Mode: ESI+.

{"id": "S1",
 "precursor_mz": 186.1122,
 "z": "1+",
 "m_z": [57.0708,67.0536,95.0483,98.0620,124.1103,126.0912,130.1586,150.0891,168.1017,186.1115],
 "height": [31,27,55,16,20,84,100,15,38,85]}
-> Best ion formula, uncertain: C9H16NO3+. This ion alone may not settle the call. RT = 1029 s.
Peaks:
- 57.0708 = C4H9+ (C5H7NO3 lost)
- 67.0536 = C5H7+ (C4H9NO3 lost)
- 95.0483 = C6H7O+ (C3H9NO2 lost)
- 126.0912 = C7H12NO+ (C2H4O2 lost)
- 168.1017 = C9H14NO2+ (H2O lost)
- 186.1115 = C9H16NO3+ precursor

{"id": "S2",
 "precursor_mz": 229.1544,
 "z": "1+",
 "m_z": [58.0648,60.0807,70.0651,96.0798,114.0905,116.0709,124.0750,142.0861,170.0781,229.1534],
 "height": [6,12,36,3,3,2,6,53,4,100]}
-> [M]+ of C11H21N2O3, probably Tmap, CC(C(=O)N1CCCC1C(=O)[O-])[N+](C)(C)C. Likely class: Carboxylic acids and derivatives. RT = 1178 s.
Peaks:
- 58.0648 = C3H8N+ (C8H13NO3 lost)
- 60.0807 = C3H10N+ protonated trimethylamine
- 70.0651 = C4H8N+ pyrrolinium (proline/pyrrolidine immonium)
- 96.0798 = C6H10N+ (C5H11NO3 lost)
- 114.0905 = C6H12NO+ (C5H9NO2 lost)
- 116.0709 = C5H10NO2+ (C6H11NO lost)
- 124.0750 = C7H10NO+ (C4H11NO2 lost)
- 142.0861 = C7H12NO2+ (C4H9NO lost)
- 229.1534 = C11H21N2O3+ precursor
Ranked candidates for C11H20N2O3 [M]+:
- Tmap, CC(C(=O)N1CCCC1C(=O)[O-])[N+](C)(C)C (0.70)
- none of these (0.30)

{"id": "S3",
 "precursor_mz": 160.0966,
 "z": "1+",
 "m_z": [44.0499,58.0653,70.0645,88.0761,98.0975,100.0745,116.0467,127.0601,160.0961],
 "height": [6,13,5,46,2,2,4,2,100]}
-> [M+H]+ of C7H13NO3; best candidate, uncertain: Betonicine, C[N+]1(C)CC(O)CC1C(=O)[O-]. RT = 1042 s.
Peaks:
- 44.0499 = C2H6N+ (C5H8O3 lost)
- 58.0653 = C3H8N+ (C4H6O3 lost)
- 70.0645 = C4H8N+ (C3H6O3 lost)
- 88.0761 = C4H10NO+ (C3H4O2 lost)
- 160.0961 = C7H14NO3+ precursor
Ranked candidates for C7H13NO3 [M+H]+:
- Betonicine, C[N+]1(C)CC(O)CC1C(=O)[O-] (0.67)
- none of these (0.33)

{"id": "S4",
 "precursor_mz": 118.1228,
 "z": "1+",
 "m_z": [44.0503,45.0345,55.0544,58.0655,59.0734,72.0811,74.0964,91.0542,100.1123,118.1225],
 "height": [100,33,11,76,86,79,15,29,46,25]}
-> [M+H]+ of C6H15NO, probably N,N-Diethylethanolamine, CCN(CC)CCO. Likely class: Organonitrogen compounds. RT = 1177 s.
Peaks:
- 44.0503 = C2H6N+ (C4H10O lost)
- 55.0544 = C4H7+ (C2H9NO lost)
- 58.0655 = C3H8N+ (C3H8O lost)
- 72.0811 = C4H10N+ (C2H6O lost)
- 74.0964 = C4H12N+ (C2H4O lost)
- 100.1123 = C6H14N+ (H2O lost)
- 118.1225 = C6H16NO+ precursor
Ranked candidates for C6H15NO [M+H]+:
- N,N-Diethylethanolamine, CCN(CC)CCO (0.79)
- none of these (0.21)

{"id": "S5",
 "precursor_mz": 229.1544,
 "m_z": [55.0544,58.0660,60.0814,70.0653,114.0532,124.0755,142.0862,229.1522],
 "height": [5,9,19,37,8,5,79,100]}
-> Ranked ion formulas (unconfirmed): C11H21N2O3+ 0.80. Top candidate: [M+H]+ of C11H20N2O3. Under C11H21N2O3+: fragment formulas: 142.0862 C7H12NO2+, 124.0755 C7H10NO+, 70.0653 C4H8N+, 60.0814 C3H10N+, 58.0660 C3H8N+, 55.0544 C4H7+. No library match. RT = 1042 s

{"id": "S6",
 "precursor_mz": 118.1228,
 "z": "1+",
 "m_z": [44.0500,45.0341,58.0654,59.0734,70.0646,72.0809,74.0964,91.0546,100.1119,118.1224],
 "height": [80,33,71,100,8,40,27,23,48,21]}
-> [M+H]+ of C6H15NO, probably N,N-Diethylethanolamine, CCN(CC)CCO. Likely class: Organonitrogen compounds. RT = 1111 s.
Peaks:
- 44.0500 = C2H6N+ (C4H10O lost)
- 45.0341 = C2H5O+ (C4H11N lost)
- 58.0654 = C3H8N+ (C3H8O lost)
- 70.0646 = C4H8N+ (C2H8O lost)
- 72.0809 = C4H10N+ (C2H6O lost)
- 74.0964 = C4H12N+ (C2H4O lost)
- 100.1119 = C6H14N+ (H2O lost)
- 118.1224 = C6H16NO+ precursor
Ranked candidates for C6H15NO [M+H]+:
- N,N-Diethylethanolamine, CCN(CC)CCO (0.80)
- none of these (0.20)

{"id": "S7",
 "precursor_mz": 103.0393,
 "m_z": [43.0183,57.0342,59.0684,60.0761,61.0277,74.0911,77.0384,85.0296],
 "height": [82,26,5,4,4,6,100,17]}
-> The ion is C4H7O3+. RT = 1024 s

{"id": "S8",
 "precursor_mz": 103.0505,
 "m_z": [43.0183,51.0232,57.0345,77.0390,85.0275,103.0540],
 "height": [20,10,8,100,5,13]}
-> Small ions: 51.0232 C4H3+, 43.0183 C2H3O+. No formula scored well. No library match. RT = 1097 s

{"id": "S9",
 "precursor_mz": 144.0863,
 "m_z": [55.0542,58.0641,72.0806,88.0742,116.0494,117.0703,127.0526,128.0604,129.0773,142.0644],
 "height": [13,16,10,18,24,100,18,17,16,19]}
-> No formula scored well. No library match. RT = 1175 s

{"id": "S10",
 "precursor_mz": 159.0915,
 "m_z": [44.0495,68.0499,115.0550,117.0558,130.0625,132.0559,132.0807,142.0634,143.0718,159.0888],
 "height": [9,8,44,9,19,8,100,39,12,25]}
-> Likely formula C10H10N2 ([M+H]+, ion C10H11N2+). Likely class: Indoles and derivatives. A better scan would help confirm this. RT = 1167 s.
Peaks:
- 44.0495 = C2H6N+ (C8H5N lost)
- 68.0499 = C4H6N+ (C6H5N lost)
- 115.0550 = C9H7+ (CH4N2 lost)
- 132.0807 = C9H10N+ (HCN lost)
- 143.0718 = C10H9N+•
Ranked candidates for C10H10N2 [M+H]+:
- 1,2,3,4-tetrahydropyrrolo[2,3-b]indole, c1ccc2c3c([nH]c2c1)NCC3 (0.35)
- 3-(aziridin-2-yl)-1H-indole, c1ccc2c(C3CN3)c[nH]c2c1 (0.09)
- 2-(1H-indol-3-yl)ethanimine, N=CCc1c[nH]c2ccccc12 (0.06)
- none of these (0.50)

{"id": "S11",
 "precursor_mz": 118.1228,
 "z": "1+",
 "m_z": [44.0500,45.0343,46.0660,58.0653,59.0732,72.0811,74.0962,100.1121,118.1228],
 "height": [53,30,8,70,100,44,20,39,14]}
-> [M+H]+ of C6H15NO, probably N,N-Diethylethanolamine, CCN(CC)CCO. Likely class: Organonitrogen compounds. RT = 1044 s.
Peaks:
- 44.0500 = C2H6N+ (C4H10O lost)
- 45.0343 = C2H5O+ (C4H11N lost)
- 46.0660 = C2H8N+ (C4H8O lost)
- 58.0653 = C3H8N+ (C3H8O lost)
- 72.0811 = C4H10N+ (C2H6O lost)
- 74.0962 = C4H12N+ (C2H4O lost)
- 100.1121 = C6H14N+ (H2O lost)
- 118.1228 = C6H16NO+ precursor
Ranked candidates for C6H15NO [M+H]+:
- N,N-Diethylethanolamine, CCN(CC)CCO (0.80)
- none of these (0.20)

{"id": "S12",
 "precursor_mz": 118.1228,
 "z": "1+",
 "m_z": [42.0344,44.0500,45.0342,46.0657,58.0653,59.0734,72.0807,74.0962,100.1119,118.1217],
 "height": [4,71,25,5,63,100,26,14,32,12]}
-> [M+H]+ of C6H15NO, probably N,N-Diethylethanolamine, CCN(CC)CCO. Likely class: Organonitrogen compounds. RT = 1011 s.
Peaks:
- 42.0344 = C2H4N+ (C4H12O lost)
- 44.0500 = C2H6N+ (C4H10O lost)
- 45.0342 = C2H5O+ (C4H11N lost)
- 46.0657 = C2H8N+ (C4H8O lost)
- 58.0653 = C3H8N+ (C3H8O lost)
- 72.0807 = C4H10N+ (C2H6O lost)
- 74.0962 = C4H12N+ (C2H4O lost)
- 100.1119 = C6H14N+ (H2O lost)
- 118.1217 = C6H16NO+ precursor
Ranked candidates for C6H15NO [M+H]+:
- N,N-Diethylethanolamine, CCN(CC)CCO (0.80)
- none of these (0.20)

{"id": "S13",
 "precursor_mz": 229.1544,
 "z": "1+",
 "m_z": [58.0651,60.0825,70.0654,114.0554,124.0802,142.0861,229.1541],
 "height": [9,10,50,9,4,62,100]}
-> [M]+ of C11H21N2O3; best candidate, uncertain: Tmap, CC(C(=O)N1CCCC1C(=O)[O-])[N+](C)(C)C. Likely class: Carboxylic acids and derivatives. RT = 1146 s.
Peaks:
- 58.0651 = C3H8N+ (C8H13NO3 lost)
- 70.0654 = C4H8N+ (C7H13NO3 lost)
- 114.0554 = C5H8NO2+ (C6H13NO lost)
- 142.0861 = C7H12NO2+ (C4H9NO lost)
- 229.1541 = C11H21N2O3+ precursor
Ranked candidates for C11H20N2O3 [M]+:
- Tmap, CC(C(=O)N1CCCC1C(=O)[O-])[N+](C)(C)C (0.70)
- none of these (0.30)

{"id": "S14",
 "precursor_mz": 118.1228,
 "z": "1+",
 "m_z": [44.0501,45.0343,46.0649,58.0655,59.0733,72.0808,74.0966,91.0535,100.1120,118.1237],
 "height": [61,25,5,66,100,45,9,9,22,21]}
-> [M+H]+ of C6H15NO, probably N,N-Diethylethanolamine, CCN(CC)CCO. Likely class: Organonitrogen compounds. RT = 1077 s.
Peaks:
- 44.0501 = C2H6N+ (C4H10O lost)
- 45.0343 = C2H5O+ (C4H11N lost)
- 46.0649 = C2H8N+ (C4H8O lost)
- 58.0655 = C3H8N+ (C3H8O lost)
- 72.0808 = C4H10N+ (C2H6O lost)
- 74.0966 = C4H12N+ (C2H4O lost)
- 100.1120 = C6H14N+ (H2O lost)
- 118.1237 = C6H16NO+ precursor
Ranked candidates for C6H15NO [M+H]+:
- N,N-Diethylethanolamine, CCN(CC)CCO (0.80)
- none of these (0.20)

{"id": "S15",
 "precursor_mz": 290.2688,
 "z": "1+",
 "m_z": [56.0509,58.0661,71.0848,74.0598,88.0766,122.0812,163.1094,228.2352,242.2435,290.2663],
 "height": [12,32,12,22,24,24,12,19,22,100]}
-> Small ions: 122.0812 C4H12NO3+, 74.0598 C3H8NO+, 71.0848 C5H11+. No formula scored well. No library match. RT = 1094 s

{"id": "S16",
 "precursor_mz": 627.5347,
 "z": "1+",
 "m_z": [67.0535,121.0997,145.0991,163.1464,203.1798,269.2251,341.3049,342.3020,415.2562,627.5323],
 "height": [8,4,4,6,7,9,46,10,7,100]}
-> Best ion formula, uncertain: C41H71O4+. Likely class: Glycerolipids. RT = 1102 s.
Peaks:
- 67.0535 = C5H7+
- 203.1798 = C15H23+
- 269.2251 = C20H29+
- 341.3049 = C21H41O3+
- 627.5323 = C41H71O4+ precursor

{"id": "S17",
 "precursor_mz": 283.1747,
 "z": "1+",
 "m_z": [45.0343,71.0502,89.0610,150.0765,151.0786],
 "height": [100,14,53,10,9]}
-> [M+H]+ of C12H26O7; best candidate, uncertain: Hexaethylene glycol, OCCOCCOCCOCCOCCOCCO. Likely class: Organooxygen compounds. A better scan would help confirm this. RT = 1171 s.
Peaks:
- 45.0343 = C2H5O+
Ranked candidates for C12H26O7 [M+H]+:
- Hexaethylene glycol, OCCOCCOCCOCCOCCOCCO (0.66)
- none of these (0.34)

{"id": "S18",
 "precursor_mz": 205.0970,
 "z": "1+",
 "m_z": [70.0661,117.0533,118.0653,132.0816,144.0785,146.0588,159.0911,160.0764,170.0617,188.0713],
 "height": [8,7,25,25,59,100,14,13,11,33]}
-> The ion is C11H13N2O2+. A better scan would help confirm this. RT = 1157 s

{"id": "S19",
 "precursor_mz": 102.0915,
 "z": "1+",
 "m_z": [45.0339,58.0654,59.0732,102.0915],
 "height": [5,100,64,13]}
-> Likely Glycine betaine aldehyde, C[N+](C)(C)CC=O or a close isomer (C5H12NO, [M]+). RT = 1049 s.
Peaks:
- 45.0339 = C2H5O+ (C3H7N lost)
- 58.0654 = C3H8N+ (C2H4O lost)
- 102.0915 = C5H12NO+ precursor
Ranked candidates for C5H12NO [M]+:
- Glycine betaine aldehyde, C[N+](C)(C)CC=O (0.46)
- none of these (0.54)

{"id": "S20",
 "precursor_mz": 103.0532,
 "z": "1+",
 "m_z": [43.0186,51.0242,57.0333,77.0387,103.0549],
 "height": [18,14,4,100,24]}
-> Small ions: 77.0387 C6H5+. No formula scored well. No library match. RT = 1137 s

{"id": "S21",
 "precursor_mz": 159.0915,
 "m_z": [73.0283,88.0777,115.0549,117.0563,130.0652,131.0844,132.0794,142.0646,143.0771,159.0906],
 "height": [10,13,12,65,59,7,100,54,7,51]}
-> Likely formula C10H10N2 ([M+H]+, ion C10H11N2+). A better scan would help confirm this. RT = 1098 s.
Peaks:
- 115.0549 = C9H7+ (CH4N2 lost)
- 117.0563 = C8H7N+•
- 130.0652 = C9H8N+ (CH3N lost)
- 142.0646 = C10H8N+ (NH3 lost)
- 159.0906 = C10H11N2+ precursor

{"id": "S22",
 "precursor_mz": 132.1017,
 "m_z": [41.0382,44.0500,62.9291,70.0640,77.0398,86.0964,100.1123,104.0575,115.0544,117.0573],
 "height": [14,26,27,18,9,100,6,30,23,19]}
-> Likely formula C6H13NO2 ([M+H]+, ion C6H14NO2+). Likely class: Carboxylic acids and derivatives. RT = 1063 s.
Peaks:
- 41.0382 = C3H5+ (C3H9NO2 lost)
- 44.0500 = C2H6N+ (C4H8O2 lost)
- 86.0964 = C5H12N+ (CH2O2 lost)
Ranked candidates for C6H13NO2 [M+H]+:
- Leucine, CC(C)CC(N)C(=O)O (0.22)
- Isoleucine, CCC(C)C(N)C(=O)O (0.05)
- none of these (0.73)

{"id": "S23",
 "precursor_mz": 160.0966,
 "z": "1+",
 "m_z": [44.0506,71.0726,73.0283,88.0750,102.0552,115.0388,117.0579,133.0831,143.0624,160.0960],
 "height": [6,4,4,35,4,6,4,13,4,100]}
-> Best ion formula, uncertain: C7H14NO3+. RT = 1187 s.
Peaks:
- 73.0283 = C3H5O2+ (C4H9NO lost)
- 88.0750 = C4H10NO+ (C3H4O2 lost)
- 102.0552 = C4H8NO2+ (C3H6O lost)
- 115.0388 = C5H7O3+ (C2H7N lost)
- 160.0960 = C7H14NO3+ precursor
Ranked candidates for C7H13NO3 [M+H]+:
- 3-hydroxy-1-morpholin-4-ylpropan-1-one, O=C(CCO)N1CCOCC1 (0.06)
- 2-hydroxy-1-morpholin-4-ylpropan-1-one, CC(O)C(=O)N1CCOCC1 (0.04)
- none of these (0.90)

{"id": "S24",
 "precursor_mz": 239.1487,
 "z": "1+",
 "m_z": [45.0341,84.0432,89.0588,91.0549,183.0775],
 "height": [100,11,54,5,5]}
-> [M+H]+ of C10H22O6, probably pentaethylene glycol, OCCOCCOCCOCCOCCO. Likely class: Organooxygen compounds. A better scan would help confirm this. RT = 1023 s.
Peaks:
- 45.0341 = C2H5O+ (C8H18O5 lost)
- 89.0588 = C4H9O2+ (*CCOCCO)
- 91.0549 = C7H7+ (C3H16O6 lost)
Ranked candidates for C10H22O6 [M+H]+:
- pentaethylene glycol, OCCOCCOCCOCCOCCO (0.71)
- none of these (0.29)

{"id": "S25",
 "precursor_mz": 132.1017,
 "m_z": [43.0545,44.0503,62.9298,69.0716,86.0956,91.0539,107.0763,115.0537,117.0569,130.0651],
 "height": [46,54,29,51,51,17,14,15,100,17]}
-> Likely Leucine, CC(C)CC(N)C(=O)O or a close isomer (C6H13NO2, [M+H]+). Much of the strong signal is not assigned to this ion. RT = 1098 s

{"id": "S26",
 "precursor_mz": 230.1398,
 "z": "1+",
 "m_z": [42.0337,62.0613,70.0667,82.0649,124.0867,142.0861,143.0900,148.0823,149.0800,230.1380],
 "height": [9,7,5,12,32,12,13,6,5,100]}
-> Small ions: 124.0867 C6H10N3+, 82.0649 C5H8N+, 42.0337 C2H4N+. No formula scored well. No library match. RT = 1048 s

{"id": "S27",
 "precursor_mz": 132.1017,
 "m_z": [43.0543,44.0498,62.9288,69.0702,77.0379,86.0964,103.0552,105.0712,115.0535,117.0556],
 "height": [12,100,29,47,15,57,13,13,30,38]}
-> Likely Leucine, CC(C)CC(N)C(=O)O or a close isomer (C6H13NO2, [M+H]+). Likely class: Carboxylic acids and derivatives. RT = 1130 s.
Peaks:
- 43.0543 = C3H7+ (C3H7NO2 lost)
- 44.0498 = C2H6N+ (C4H8O2 lost)
- 69.0702 = C5H9+ (CH5NO2 lost)
- 86.0964 = C5H12N+ (CH2O2 lost)
Ranked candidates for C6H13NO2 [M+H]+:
- Leucine, CC(C)CC(N)C(=O)O (0.76)
- none of these (0.24)

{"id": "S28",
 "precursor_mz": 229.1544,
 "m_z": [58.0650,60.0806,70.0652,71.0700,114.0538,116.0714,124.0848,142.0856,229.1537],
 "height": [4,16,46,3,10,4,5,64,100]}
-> [M]+ of C11H21N2O3; best candidate, uncertain: Tmap, CC(C(=O)N1CCCC1C(=O)[O-])[N+](C)(C)C. Likely class: Carboxylic acids and derivatives. RT = 1078 s.
Peaks:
- 58.0650 = C3H8N+ (C8H13NO3 lost)
- 60.0806 = C3H10N+ (C8H11NO3 lost)
- 70.0652 = C4H8N+ (C7H13NO3 lost)
- 116.0714 = C5H10NO2+ (C6H11NO lost)
- 142.0856 = C7H12NO2+ (C4H9NO lost)
- 229.1537 = C11H21N2O3+ precursor
Ranked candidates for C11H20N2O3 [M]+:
- Tmap, CC(C(=O)N1CCCC1C(=O)[O-])[N+](C)(C)C (0.69)
- none of these (0.31)

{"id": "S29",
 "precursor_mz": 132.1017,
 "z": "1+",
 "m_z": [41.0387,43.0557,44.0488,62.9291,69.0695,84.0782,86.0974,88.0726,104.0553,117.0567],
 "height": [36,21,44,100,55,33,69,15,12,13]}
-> The ion is C6H14NO2+. A better scan would help confirm this. RT = 1020 s

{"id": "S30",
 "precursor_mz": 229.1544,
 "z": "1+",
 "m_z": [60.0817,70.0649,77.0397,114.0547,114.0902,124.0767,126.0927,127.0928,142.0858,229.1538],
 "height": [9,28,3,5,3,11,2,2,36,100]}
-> [M]+ of C11H21N2O3; best candidate, uncertain: Tmap, CC(C(=O)N1CCCC1C(=O)[O-])[N+](C)(C)C. Likely class: Carboxylic acids and derivatives. RT = 1113 s.
Peaks:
- 60.0817 = C3H10N+ (C8H11NO3 lost)
- 70.0649 = C4H8N+ (C7H13NO3 lost)
- 114.0547 = C5H8NO2+ (C6H13NO lost)
- 114.0902 = C6H12NO+ (C5H9NO2 lost)
- 142.0858 = C7H12NO2+ (C4H9NO lost)
- 229.1538 = C11H21N2O3+ precursor
Ranked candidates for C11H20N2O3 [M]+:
- Tmap, CC(C(=O)N1CCCC1C(=O)[O-])[N+](C)(C)C (0.69)
- none of these (0.31)

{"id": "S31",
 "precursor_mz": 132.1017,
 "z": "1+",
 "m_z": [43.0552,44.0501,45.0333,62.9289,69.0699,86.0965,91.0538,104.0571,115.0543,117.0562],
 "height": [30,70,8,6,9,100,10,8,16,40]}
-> Likely Leucine, CC(C)CC(N)C(=O)O or a close isomer (C6H13NO2, [M+H]+). Likely class: Carboxylic acids and derivatives. RT = 1164 s.
Peaks:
- 43.0552 = C3H7+ (C3H7NO2 lost)
- 44.0501 = C2H6N+ (C4H8O2 lost)
- 45.0333 = C2H5O+ (C4H9NO lost)
- 69.0699 = C5H9+ (CH5NO2 lost)
- 86.0965 = C5H12N+ (CH2O2 lost)
Ranked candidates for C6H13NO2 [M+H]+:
- Leucine, CC(C)CC(N)C(=O)O (0.77)
- none of these (0.23)

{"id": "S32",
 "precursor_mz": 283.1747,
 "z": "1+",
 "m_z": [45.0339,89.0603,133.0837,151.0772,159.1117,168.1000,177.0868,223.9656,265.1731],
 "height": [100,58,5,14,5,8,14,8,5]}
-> Best ion formula, uncertain: C12H27O7+. This ion alone may not settle the call. RT = 1129 s.
Peaks:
- 45.0339 = C2H5O+
- 89.0603 = C4H9O2+ (C8H18O5 lost)

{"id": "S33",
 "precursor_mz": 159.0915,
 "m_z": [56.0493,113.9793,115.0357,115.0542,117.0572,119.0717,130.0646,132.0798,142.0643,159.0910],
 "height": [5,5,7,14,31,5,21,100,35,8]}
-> Likely formula C10H10N2 ([M+H]+, ion C10H11N2+). RT = 1133 s.
Peaks:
- 56.0493 = C3H6N+ (C7H5N lost)
- 115.0542 = C9H7+ (CH4N2 lost)
- 117.0572 = C8H7N+•
- 130.0646 = C9H8N+ (CH3N lost)
- 132.0798 = C9H10N+ (HCN lost)
- 142.0643 = C10H8N+ (NH3 lost)
- 159.0910 = C10H11N2+ precursor
Ranked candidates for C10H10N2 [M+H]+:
- 1,2,3,4-tetrahydropyrrolo[2,3-b]indole, c1ccc2c3c([nH]c2c1)NCC3 (0.15)
- none of these (0.85)

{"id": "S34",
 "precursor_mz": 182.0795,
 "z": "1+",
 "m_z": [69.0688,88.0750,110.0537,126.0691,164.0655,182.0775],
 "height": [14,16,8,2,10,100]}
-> The ion is C7H13NNaO3+. This ion alone may not settle the call. RT = 1090 s

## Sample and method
Organism or sample type: Homo sapiens
Acquired on: 6545 Q-TOF LC/MS
Sample: dose: 15 uL injection
Project: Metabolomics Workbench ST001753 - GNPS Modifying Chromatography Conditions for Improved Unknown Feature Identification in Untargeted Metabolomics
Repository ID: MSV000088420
